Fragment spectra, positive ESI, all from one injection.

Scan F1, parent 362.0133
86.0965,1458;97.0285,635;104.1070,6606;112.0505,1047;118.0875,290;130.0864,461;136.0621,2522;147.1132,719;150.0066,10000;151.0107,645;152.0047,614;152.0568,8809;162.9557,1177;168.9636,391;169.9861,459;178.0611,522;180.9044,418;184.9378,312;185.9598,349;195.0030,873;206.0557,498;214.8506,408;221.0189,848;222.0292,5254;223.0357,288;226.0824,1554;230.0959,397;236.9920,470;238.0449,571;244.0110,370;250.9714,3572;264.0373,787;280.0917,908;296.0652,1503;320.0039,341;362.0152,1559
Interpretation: Small ions: 104.1070 C5H14NO+, 86.0965 C5H12N+. Formula: undetermined. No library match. RT = 0.4 min

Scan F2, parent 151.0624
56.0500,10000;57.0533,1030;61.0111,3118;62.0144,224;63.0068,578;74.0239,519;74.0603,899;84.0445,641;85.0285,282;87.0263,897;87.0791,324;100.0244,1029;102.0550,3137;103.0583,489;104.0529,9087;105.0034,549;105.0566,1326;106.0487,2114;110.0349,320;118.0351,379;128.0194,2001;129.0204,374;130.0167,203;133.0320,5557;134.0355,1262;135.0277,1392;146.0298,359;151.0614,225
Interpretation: Ion formula probably C6H7N4O+. Some main peaks are unassigned, so the spectrum may be mixed. RT = 0.4 min

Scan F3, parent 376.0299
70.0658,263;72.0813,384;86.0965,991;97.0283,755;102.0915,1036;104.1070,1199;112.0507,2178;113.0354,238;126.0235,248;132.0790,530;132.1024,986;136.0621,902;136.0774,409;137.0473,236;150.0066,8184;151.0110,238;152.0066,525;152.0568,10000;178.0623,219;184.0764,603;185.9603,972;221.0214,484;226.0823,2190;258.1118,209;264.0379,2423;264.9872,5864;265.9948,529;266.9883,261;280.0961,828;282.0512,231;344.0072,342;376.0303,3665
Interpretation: Small ions: 104.1070 C5H14NO+, 86.0965 C5H12N+. Formula: undetermined. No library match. RT = 0.4 min

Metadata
Organism or sample type: Mus musculus
Mass spectrometer: Q-Exactive
Preparation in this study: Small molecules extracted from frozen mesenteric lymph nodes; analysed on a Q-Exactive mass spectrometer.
Treatment: IHH exposure in chamber
Material: mesenteric lymph node
Time: 6 weeks
Genotype: LDLR knockout
Latitude and longitude as deposited: 32.84 N, 117.26 W
Medium: high-fat diet
Dataset: Mouse Mesenteric Lymph Node Metabolites
Tags: Mouse, Lymph Node
